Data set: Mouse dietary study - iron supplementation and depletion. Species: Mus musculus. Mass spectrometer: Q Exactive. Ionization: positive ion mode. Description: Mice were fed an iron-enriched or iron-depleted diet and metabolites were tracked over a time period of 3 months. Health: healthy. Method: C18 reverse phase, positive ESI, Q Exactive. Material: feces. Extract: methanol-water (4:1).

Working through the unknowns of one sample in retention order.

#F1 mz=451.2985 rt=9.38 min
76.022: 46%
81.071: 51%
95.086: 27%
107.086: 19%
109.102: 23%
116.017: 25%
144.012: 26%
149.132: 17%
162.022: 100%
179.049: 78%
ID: Likely formula C25H42N2O3S ([M+H]+, ion C25H43N2O3S+). Confidence 0.77.
Peaks:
76.022 = C2H6NS+
81.071 = C6H9+
95.086 = C7H11+
107.086 = C8H11+
109.102 = C8H13+
116.017 = C4H6NOS+
144.012 = C5H6NO2S+
149.132 = C11H17+
162.022 = C5H8NO3S+
179.049 = C5H11N2O3S+
Ranked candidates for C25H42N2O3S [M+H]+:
47% S-[(2E,6E,10E)-geranylgeranyl]-cysteinylglycine, CC(C)=CCCC(C)=CCCC(C)=CCCC(C)=CCSCC(N)C(=O)NCC(=O)O
53% other

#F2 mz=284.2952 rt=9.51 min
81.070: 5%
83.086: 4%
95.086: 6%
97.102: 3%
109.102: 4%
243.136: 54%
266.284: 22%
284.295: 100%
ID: Composition C18H38NO+; not identified further. Possibly formed in the source.

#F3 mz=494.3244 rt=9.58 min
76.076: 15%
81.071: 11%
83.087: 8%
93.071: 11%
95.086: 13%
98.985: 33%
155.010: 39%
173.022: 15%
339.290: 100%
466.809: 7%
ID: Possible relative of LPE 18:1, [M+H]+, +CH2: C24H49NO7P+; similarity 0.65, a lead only. Ranked ion formulas (unconfirmed): C24H49NO7P+, score 0.64. The first would be C24H48NO7P as [M+H]+. Assuming C24H49NO7P+: assigned ions: 339.290 C21H39O3+, 173.022 C3H10O6P+, 155.010 C3H8O5P+, 98.985 H4O4P+, 95.086 C7H11+, 93.071 C7H9+, 83.087 C6H11+, 81.071 C6H9+, 76.076 C3H10NO+.

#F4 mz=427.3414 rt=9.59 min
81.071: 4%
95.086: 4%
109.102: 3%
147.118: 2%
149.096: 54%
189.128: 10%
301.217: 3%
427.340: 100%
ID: Ranked ion formulas (unconfirmed): C25H47O5+, score 0.68. The first would be C25H46O5 as [M+H]+. Assuming C25H47O5+: fragment formulas: 189.128 C13H17O+, 149.096 C10H13O+, 147.118 C11H15+, 109.102 C8H13+, 95.086 C7H11+, 81.071 C6H9+.

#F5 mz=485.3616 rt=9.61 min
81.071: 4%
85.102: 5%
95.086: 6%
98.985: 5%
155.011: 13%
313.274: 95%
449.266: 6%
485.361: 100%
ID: Ranked ion formulas (unconfirmed): C31H49O4+, score 0.24. Fragments with one fitting formula: 95.086 C7H11+.

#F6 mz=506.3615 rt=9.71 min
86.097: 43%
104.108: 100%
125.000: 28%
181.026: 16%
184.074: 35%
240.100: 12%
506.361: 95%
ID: Tentatively the lipid LPC O-18:2 (C26H52NO6P, [M+H]+). Confidence 0.50.
Peaks:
86.097 = C5H12N+
104.108 = C5H14NO+
125.000 = C2H6O4P+
181.026 = C5H10O5P+
184.074 = C5H15NO4P+
240.100 = C8H19NO5P+
506.361 = C26H53NO6P+ precursor

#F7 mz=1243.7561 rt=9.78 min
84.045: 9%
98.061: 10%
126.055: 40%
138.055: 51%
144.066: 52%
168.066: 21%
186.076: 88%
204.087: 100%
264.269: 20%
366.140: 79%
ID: [M+H]+ of C60H110N2O24; a weak lead is iGb4Cer t18:0/16:1, CCCCCCC=CCCCCCCCC(=O)NC(COC1OC(CO)C(OC2OC(CO)C(O)C(OC3OC(CO)C(O)C(OC4OC(CO)C(O)C(O)C4NC(C)=O)C3O)C2O)C(O)C1O)C(O)C(O)CCCCCCCCCCCCCC or something close to it. Confidence 0.52.
Peaks:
84.045 = C4H6NO+
98.061 = C5H8NO+
126.055 = C6H8NO2+
138.055 = C7H8NO2+
144.066 = C6H10NO3+
168.066 = C8H10NO3+
186.076 = C8H12NO4+
204.087 = C8H14NO5+
264.269 = C18H34N+
366.140 = C14H24NO10+

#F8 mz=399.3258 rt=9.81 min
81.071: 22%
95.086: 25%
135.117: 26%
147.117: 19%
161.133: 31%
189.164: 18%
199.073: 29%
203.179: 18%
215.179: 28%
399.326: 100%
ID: Likely formula C27H46O4 ([M+H-2H2O]+, ion C27H43O2+). Class: Steroids and steroid derivatives. Confidence 0.74.
Peaks:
81.071 = C6H9+
95.086 = C7H11+
135.117 = C10H15+
147.117 = C11H15+
161.133 = C12H17+
189.164 = C14H21+
203.179 = C15H23+
215.179 = C16H23+
399.326 = C27H43O2+ precursor
Ranked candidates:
18% 3beta,7beta-Dihydroxy-5beta-cholestan-26-oic acid, CC(CCCC(C)C1CCC2C3C(O)CC4CC(O)CCC4(C)C3CCC12C)C(=O)O as [M+H-2H2O]+
18% 3-hydroxy-5-cholestenoic acid, CC(CCCC(C)C1CCC2C3CC=C4CC(O)CCC4(C)C3CCC12C)C(=O)O as [M+H-H2O]+
64% other

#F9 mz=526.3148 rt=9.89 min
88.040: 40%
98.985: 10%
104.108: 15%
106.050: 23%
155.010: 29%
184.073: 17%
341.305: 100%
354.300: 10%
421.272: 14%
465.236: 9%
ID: Tentatively the lipid LPS 18:0 (C24H48NO9P, [M+H]+). Confidence 0.90.
Peaks:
88.040 = C3H6NO2+
98.985 = H4O4P+
104.108 = C5H14NO+
106.050 = C3H8NO3+
155.010 = C3H8O5P+
184.073 = C5H15NO4P+
341.305 = C21H41O3+
354.300 = C21H40NO3+
421.272 = C21H42O6P+

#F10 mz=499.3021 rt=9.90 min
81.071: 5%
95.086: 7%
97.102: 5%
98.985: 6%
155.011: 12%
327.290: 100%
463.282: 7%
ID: Tentatively the lipid LPG 17:0 (C23H47O9P, [M+H]+). Confidence 0.93.
Peaks:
81.071 = C6H9+
95.086 = C7H11+
97.102 = C7H13+
98.985 = H4O4P+
155.011 = C3H8O5P+
327.290 = C20H39O3+
463.282 = C23H44O7P+

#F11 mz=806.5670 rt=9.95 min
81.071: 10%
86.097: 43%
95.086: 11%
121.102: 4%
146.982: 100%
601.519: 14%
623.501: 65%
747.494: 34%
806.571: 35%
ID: Likely formula C44H82NO8P ([M+Na]+, ion C44H82NNaO8P+). Class: Glycerophospholipids. Confidence 0.81.
Peaks:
81.071 = C6H9+
86.097 = C5H12N+
95.086 = C7H11+
121.102 = C9H13+
146.982 = C2H5NaO4P+
601.519 = C37H70NaO4+
747.494 = C41H73NaO8P+
806.571 = C44H82NNaO8P+ precursor

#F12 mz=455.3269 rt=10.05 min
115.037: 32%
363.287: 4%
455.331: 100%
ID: Ranked ion formulas (unconfirmed): C24H49NaO4P+, score 0.11.

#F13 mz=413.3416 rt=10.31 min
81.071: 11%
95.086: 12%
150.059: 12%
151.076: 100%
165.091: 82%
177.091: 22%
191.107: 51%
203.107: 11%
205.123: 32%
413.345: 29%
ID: [M+H]+ of C28H44O2; a weak lead is CC(C)=CCCC(C)CCCC(C)=CCCC1(C)CCc2cc(O)c(C)c(C)c2O1 or something close to it. Confidence 0.52.
Peaks:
81.071 = C6H9+
95.086 = C7H11+
151.076 = C9H11O2+
165.091 = C10H13O2+
177.091 = C11H13O2+
191.107 = C12H15O2+
203.107 = C13H15O2+
205.123 = C13H17O2+
413.345 = C28H45O2+ precursor
Ranked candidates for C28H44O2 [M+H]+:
37% CC(C)=CCCC(C)CCCC(C)=CCCC1(C)CCc2cc(O)c(C)c(C)c2O1
20% CC(=CCCC1(C)CCc2c(C)c(O)cc(C)c2O1)CCC=C(C)CCCC(C)C
3% C=CC(C(C)CCC=C(C)CCCC(C)C)C1(C)CCc2c(C)c(O)cc(C)c2O1
40% other

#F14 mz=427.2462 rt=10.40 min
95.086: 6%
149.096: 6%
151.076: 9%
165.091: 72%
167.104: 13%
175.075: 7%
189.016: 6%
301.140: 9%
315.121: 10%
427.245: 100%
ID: Likely formula C24H36O5 ([M+Na]+, ion C24H36NaO5+). A better scan would help confirm this. Confidence 0.88.
Peaks:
95.086 = C7H11+
149.096 = C10H13O+
151.076 = C9H11O2+
165.091 = C10H13O2+
167.104 = C8H16NaO2+
175.075 = C11H11O2+
189.016 = C8H6NaO4+
315.121 = C16H20NaO5+
427.245 = C24H36NaO5+ precursor
Ranked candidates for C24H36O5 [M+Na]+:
7% CCCCC(CC)COC(=O)c1ccccc1C(=O)OCC(CC)CCC(C)=O (in silico)
4% 2-O-octanoyl 1-O-octyl benzene-1,2-dicarboxylate, CCCCCCCCOC(=O)c1ccccc1C(=O)OC(=O)CCCCCCC
89% other

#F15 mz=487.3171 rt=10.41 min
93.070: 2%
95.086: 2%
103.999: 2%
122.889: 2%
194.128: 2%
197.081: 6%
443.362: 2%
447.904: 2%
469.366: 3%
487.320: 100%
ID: Best ion formula, uncertain: C28H43N2O5+.

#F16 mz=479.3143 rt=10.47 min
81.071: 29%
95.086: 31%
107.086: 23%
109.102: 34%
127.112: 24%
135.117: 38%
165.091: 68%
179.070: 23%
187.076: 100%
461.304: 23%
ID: Best ion formula, uncertain: C29H44NaO4+. This ion alone may not settle the call. Confidence 0.62.
Peaks:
81.071 = C6H9+
95.086 = C7H11+
107.086 = C8H11+
109.102 = C8H13+
127.112 = C8H15O+
135.117 = C10H15+
165.091 = C10H13O2+
179.070 = C10H11O3+
187.076 = C12H11O2+
461.304 = C29H42NaO3+

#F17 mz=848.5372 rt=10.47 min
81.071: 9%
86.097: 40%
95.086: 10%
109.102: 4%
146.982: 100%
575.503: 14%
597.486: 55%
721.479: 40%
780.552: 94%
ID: Fragments with one fitting formula: 95.086 C7H11+, 86.097 C5H12N+, 81.071 C6H9+. Possible markers: 86.097 (leucine or isoleucine immonium).

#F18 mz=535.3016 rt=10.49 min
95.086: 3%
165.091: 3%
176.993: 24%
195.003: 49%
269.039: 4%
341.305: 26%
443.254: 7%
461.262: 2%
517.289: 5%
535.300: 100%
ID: Probably LPG 18:0, C24H49O9P, as [M+Na]+. Confidence 0.90.
Peaks:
95.086 = C7H11+
165.091 = C10H13O2+
176.993 = C3H7NaO5P+
195.003 = C3H9NaO6P+
341.305 = C21H41O3+
443.254 = C21H41NaO6P+
535.300 = C24H49NaO9P+ precursor

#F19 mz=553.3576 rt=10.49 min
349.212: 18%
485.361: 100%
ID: Ranked ion formulas (unconfirmed): C26H50N4NaO7+, score 0.10.

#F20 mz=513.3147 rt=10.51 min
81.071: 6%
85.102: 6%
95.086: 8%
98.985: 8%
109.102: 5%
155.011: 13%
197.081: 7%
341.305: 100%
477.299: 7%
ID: Ranked ion formulas (unconfirmed): C24H46N2NaO8+, score 0.09. Fragments with one fitting formula: 95.086 C7H11+, 85.102 C6H13+, 81.071 C6H9+.

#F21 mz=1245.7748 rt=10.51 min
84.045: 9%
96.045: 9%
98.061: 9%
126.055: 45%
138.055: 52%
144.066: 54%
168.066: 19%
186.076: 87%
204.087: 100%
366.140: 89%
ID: Likely formula C60H112N2O24 ([M+H]+, ion C60H113N2O24+). Class: Sphingolipids. Confidence 0.82.
Peaks:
84.045 = C4H6NO+
96.045 = C5H6NO+
98.061 = C5H8NO+
126.055 = C6H8NO2+
138.055 = C7H8NO2+
144.066 = C6H10NO3+
168.066 = C8H10NO3+
186.076 = C8H12NO4+
204.087 = C8H14NO5+
366.140 = C14H24NO10+
Ranked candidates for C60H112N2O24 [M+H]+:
11% GA1 t18:0/16:0, CCCCCCCCCCCCCCCC(=O)NC(COC1OC(CO)C(OC2OC(CO)C(OC3OC(CO)C(O)C(OC4OC(CO)C(O)C(O)C4O)C3NC(C)=O)C(O)C2O)C(O)C1O)C(O)C(O)CCCCCCCCCCCCCC
7% Gb4Cer t18:0/16:0, CCCCCCCCCCCCCCCC(=O)NC(COC1OC(CO)C(OC2OC(CO)C(OC3OC(CO)C(O)C(OC4OC(CO)C(O)C(O)C4NC(C)=O)C3O)C(O)C2O)C(O)C1O)C(O)C(O)CCCCCCCCCCCCCC
7% iGb4Cer t18:0/16:0, CCCCCCCCCCCCCCCC(=O)NC(COC1OC(CO)C(OC2OC(CO)C(O)C(OC3OC(CO)C(O)C(OC4OC(CO)C(O)C(O)C4NC(C)=O)C3O)C2O)C(O)C1O)C(O)C(O)CCCCCCCCCCCCCC
75% other

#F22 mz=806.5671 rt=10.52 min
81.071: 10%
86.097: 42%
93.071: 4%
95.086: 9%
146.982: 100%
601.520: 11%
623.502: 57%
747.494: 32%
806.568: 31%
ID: Best ion formula, uncertain: C44H82NNaO8P+. Class: Glycerophospholipids. Confidence 0.88.
Peaks:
81.071 = C6H9+
86.097 = C5H12N+
93.071 = C7H9+
95.086 = C7H11+
146.982 = C2H5NaO4P+
747.494 = C41H73NaO8P+
806.568 = C44H82NNaO8P+ precursor

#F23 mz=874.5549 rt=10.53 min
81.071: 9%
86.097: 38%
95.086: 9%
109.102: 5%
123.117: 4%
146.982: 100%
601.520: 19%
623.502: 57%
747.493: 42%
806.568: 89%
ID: Fragments with one fitting formula: 95.086 C7H11+, 86.097 C5H12N+, 81.071 C6H9+. Possible markers: 86.097 (leucine or isoleucine immonium).

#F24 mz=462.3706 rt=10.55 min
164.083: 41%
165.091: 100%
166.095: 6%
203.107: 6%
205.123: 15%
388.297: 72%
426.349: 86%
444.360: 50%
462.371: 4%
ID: Ranked ion formulas (unconfirmed): C25H53NO4P+, score 0.56; C27H48N3O3+, score 0.41. The first would be C25H52NO4P as [M+H]+. Assuming C25H53NO4P+: main product ions: 444.360 C25H51NO3P+, 388.297 C21H43NO3P+. Losses from the precursor: H2O to 444.360, 2 H2O to 426.349.

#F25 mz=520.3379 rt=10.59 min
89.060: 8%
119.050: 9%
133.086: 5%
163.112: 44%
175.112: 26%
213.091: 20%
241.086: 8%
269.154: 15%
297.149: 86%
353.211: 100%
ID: Fragments with one fitting formula: 133.086 C6H13O3+, 89.060 C4H9O2+.

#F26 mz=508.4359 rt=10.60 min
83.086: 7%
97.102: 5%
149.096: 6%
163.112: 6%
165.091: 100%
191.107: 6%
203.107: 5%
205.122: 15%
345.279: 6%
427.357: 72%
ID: Likely formula C31H54O4 ([M+NH4]+, ion C31H58NO4+). Class: Prenol lipids. Confidence 0.85.
Peaks:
83.086 = C6H11+
97.102 = C7H13+
149.096 = C10H13O+
163.112 = C11H15O+
165.091 = C10H13O2+
191.107 = C12H15O2+
203.107 = C13H15O2+
205.122 = C13H17O2+
427.357 = C29H47O2+

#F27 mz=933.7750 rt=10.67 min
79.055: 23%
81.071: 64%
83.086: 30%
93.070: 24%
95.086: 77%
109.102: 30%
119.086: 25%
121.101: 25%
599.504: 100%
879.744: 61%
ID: Best ion formula, uncertain: C57H105O9+. Confidence 0.69.
Peaks:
79.055 = C6H7+
81.071 = C6H9+
83.086 = C6H11+
93.070 = C7H9+
95.086 = C7H11+
109.102 = C8H13+
119.086 = C9H11+
121.101 = C9H13+
599.504 = C39H67O4+
879.744 = C57H99O6+

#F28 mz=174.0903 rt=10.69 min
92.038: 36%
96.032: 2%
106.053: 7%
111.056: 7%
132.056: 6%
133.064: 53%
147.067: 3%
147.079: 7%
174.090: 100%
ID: Losses from the precursor: HCN to 147.079. Fragments with one fitting formula: 132.056 C7H6N3+.

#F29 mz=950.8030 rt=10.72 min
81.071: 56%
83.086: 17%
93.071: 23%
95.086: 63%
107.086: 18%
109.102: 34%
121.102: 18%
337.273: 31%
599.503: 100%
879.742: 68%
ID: Best ion formula, uncertain: C57H108NO9+. Confidence 0.75.
Peaks:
81.071 = C6H9+
83.086 = C6H11+
93.071 = C7H9+
95.086 = C7H11+
107.086 = C8H11+
109.102 = C8H13+
121.102 = C9H13+

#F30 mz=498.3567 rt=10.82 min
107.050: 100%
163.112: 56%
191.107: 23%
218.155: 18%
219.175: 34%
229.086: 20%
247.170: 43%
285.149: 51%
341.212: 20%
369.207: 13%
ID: Likely formula C31H44O4 ([M+NH4]+, ion C31H48NO4+). Confidence 0.87.
Peaks:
107.050 = C7H7O+
163.112 = C11H15O+
191.107 = C12H15O2+
218.155 = C14H20NO+
219.175 = C15H23O+
229.086 = C14H13O3+
247.170 = C16H23O2+
285.149 = C18H21O3+
341.212 = C22H29O3+
369.207 = C23H29O4+
